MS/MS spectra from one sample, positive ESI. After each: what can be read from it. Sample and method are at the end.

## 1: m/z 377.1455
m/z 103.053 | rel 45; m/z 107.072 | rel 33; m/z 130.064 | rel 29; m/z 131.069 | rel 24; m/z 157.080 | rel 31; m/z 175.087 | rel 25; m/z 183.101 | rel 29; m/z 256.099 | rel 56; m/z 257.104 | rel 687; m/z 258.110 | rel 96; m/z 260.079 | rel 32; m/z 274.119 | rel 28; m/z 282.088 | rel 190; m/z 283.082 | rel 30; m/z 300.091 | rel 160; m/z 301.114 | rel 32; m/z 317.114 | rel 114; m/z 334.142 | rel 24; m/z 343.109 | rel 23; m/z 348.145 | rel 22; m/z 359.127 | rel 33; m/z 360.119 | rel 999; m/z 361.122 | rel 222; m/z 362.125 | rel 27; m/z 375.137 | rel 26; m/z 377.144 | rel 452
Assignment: Likely Riboflavin, Cc1cc2nc3c(=O)[nH]c(=O)nc-3n(CC(O)C(O)C(O)CO)c2cc1C (C17H20N4O6, [M+H]+). Likely class: Pteridines and derivatives. Estimated probability 0.74. tR 544 s.
Peaks: 360.119: C17H18N3O6+ (NH3 lost) | 317.114: C16H17N2O5+ (CH4N2O lost) | 282.088: C15H12N3O3+ (C2H9NO3 lost) | 257.104: C13H13N4O2+ from *Cn1c2nc(=O)[nH]c(=O)c-2nc2cc(C)c(C)cc21 | 103.053: C8H7+
Ranked candidates for C17H20N4O6 [M+H]+: 74% Riboflavin, Cc1cc2nc3c(=O)[nH]c(=O)nc-3n(CC(O)C(O)C(O)CO)c2cc1C | 5% Cc1cc(CC(O)C(O)C(O)CO)c2nc3[nH]c(=O)[nH]c(=O)c3nc2c1C | 21% not listed

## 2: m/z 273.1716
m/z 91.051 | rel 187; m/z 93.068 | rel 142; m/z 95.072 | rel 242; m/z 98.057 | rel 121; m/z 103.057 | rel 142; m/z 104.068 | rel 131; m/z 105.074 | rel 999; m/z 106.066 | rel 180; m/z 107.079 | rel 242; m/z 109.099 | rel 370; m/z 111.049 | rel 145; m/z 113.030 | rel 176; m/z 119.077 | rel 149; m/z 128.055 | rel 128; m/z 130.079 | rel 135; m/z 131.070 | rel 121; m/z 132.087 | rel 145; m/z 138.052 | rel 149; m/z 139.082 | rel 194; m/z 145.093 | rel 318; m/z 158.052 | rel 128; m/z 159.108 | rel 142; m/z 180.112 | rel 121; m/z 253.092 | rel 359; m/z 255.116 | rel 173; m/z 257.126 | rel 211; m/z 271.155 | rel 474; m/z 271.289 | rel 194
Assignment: Not annotated. tR 548 s.

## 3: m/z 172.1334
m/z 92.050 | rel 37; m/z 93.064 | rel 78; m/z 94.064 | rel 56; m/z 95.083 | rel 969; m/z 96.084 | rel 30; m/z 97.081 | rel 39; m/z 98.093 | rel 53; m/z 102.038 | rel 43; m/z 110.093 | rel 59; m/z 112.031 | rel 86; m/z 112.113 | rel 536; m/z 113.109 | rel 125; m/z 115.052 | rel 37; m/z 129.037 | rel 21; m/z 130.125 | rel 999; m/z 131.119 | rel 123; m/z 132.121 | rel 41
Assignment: Ion formula probably C9H18NO2+. This spectrum alone may not be enough to confirm it. Some main peaks are unassigned, so the spectrum may be mixed. tR 552 s.

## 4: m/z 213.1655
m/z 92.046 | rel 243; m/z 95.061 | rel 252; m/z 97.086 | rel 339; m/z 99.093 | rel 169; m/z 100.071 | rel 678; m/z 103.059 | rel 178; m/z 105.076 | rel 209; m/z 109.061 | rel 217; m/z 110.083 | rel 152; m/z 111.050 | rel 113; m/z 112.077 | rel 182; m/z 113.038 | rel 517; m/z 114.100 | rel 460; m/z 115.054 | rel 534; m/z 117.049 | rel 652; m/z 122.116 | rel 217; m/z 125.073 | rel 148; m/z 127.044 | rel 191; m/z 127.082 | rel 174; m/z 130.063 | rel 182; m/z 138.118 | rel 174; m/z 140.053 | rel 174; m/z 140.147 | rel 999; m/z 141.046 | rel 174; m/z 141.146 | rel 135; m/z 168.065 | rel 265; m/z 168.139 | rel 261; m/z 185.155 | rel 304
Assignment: Unknown. tR 557 s.

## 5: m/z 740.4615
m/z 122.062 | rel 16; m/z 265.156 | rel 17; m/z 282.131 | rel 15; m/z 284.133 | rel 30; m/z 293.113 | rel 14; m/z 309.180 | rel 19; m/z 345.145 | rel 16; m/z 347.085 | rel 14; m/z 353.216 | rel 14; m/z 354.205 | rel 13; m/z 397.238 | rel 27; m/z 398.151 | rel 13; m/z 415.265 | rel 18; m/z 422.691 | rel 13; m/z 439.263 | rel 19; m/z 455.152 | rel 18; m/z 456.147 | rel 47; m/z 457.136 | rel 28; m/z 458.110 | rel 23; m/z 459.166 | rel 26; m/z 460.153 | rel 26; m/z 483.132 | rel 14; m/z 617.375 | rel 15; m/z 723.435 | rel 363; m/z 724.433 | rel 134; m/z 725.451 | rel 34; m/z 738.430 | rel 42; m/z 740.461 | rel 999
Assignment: Mass differences fit NH3 to 723.435. Formula candidates: C39H66NO12+ (83% of fragment height). tR 558 s.

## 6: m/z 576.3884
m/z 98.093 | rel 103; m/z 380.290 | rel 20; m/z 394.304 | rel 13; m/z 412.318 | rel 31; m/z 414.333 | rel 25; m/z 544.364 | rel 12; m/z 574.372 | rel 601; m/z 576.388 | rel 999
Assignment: Ion formula C33H54NO7+; adduct and structure open. tR 574 s.

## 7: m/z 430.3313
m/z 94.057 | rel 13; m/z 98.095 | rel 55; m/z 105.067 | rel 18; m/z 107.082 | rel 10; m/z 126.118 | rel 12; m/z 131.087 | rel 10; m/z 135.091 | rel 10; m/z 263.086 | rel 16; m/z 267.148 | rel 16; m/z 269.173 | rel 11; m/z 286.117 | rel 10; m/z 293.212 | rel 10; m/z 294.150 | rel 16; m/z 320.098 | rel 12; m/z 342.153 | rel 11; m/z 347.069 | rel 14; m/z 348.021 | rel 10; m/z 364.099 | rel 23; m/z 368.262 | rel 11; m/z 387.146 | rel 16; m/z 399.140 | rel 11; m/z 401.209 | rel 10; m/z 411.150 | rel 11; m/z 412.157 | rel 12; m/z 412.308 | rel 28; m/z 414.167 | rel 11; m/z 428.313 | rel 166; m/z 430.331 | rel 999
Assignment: Ion formula probably C27H44NO3+. tR 612 s.

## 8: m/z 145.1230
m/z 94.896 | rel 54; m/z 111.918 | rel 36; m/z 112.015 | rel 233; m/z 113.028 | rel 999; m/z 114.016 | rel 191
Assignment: Ion formula probably C8H17O2+. A better scan would help confirm this. Some main peaks are unassigned, so the spectrum may be mixed. tR 645 s.

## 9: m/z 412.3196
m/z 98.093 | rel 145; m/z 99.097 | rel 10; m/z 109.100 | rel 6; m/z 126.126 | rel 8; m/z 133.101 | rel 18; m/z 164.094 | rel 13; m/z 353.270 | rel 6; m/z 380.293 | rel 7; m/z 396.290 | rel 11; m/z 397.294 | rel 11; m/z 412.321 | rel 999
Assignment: Ion formula C27H42NO2+; adduct and structure open. tR 670 s.

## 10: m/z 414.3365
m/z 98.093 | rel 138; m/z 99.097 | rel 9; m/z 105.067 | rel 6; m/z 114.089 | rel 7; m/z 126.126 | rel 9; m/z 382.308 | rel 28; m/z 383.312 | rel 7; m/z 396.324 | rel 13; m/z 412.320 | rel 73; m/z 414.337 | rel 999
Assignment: C27H44NO2+; most likely C27H43NO2 as [M+H]+. No structure assigned. tR 687 s.

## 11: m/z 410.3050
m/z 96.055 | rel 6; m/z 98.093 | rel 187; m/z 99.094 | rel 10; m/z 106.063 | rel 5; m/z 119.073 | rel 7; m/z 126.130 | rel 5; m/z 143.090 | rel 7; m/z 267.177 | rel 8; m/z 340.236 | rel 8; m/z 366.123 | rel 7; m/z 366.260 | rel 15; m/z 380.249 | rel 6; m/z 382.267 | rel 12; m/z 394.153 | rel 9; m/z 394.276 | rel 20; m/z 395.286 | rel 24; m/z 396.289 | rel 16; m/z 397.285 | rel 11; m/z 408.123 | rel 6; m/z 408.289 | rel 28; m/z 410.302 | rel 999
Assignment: C27H40NO2+; most likely C27H39NO2 as [M+H]+. No structure assigned. tR 704 s.

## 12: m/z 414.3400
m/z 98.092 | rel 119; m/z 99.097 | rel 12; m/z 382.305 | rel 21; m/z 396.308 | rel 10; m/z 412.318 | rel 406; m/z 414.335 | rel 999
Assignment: Ion formula C27H44NO2+; adduct and structure open. tR 705 s.

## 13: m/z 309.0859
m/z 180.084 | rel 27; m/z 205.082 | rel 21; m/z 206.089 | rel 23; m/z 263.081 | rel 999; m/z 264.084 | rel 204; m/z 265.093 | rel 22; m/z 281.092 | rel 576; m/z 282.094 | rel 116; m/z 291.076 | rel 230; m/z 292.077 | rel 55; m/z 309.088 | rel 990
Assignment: Likely Flazin, O=C(O)c1cc2c([nH]c3ccccc32)c(-c2ccc(CO)o2)n1 (C17H12N2O4, [M+H]+). Estimated probability 0.74. tR 718 s.
Peaks: 309.088: precursor | 291.076: C17H11N2O3+ (H2O lost) | 281.092: C16H13N2O3+ (CO lost) | 263.081: C16H11N2O2+ (CH2O2 lost)
Ranked candidates for C17H12N2O4 [M+H]+: 74% Flazin, O=C(O)c1cc2c([nH]c3ccccc32)c(-c2ccc(CO)o2)n1 | 26% not listed

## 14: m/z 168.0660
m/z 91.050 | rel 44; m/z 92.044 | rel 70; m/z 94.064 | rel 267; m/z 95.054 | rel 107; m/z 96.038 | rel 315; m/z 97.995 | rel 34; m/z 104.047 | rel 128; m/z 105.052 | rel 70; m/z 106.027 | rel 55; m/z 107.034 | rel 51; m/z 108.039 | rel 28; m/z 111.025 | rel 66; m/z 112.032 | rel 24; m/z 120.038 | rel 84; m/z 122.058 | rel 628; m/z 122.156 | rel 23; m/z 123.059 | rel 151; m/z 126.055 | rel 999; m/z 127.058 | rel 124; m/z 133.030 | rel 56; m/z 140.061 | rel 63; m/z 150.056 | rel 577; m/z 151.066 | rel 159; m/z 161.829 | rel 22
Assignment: Ion formula probably C8H10NO3+. Estimated probability 0.53. tR 720 s.
Peaks: 126.055: C6H8NO2+ (C2H2O lost) | 122.058: C7H8NO+ (CH2O2 lost) | 106.027: C6H4NO+ (C2H6O2 lost) | 94.064: C6H8N+ (C2H2O3 lost)

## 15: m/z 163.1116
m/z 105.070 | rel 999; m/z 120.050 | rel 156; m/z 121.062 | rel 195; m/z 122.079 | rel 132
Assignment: C11H15O+; most likely C11H14O as [M+H]+. No structure assigned. Likely class: Benzene and substituted derivatives. Estimated probability 0.83. tR 750 s.
Peaks: 105.070: C8H9+ (C3H6O lost)
Ranked candidates for C11H14O [M+H]+: 28% 4-(4-Methylphenyl)-2-butanone, CC(=O)CCc1ccc(C)cc1 | 4% Cc1ccc(CC(C)C=O)cc1 | 68% not listed

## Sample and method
Organism: Bacillus subtilis
Mass spectrometer: micrOTOF-Q II
Preparation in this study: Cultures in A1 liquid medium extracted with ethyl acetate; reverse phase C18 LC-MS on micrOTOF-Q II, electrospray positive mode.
Medium: A1 liquid medium
Insecticidal activity class: C
Method: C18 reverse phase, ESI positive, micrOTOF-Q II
Material: bacterial culture extract
Extract: ethyl acetate
Study: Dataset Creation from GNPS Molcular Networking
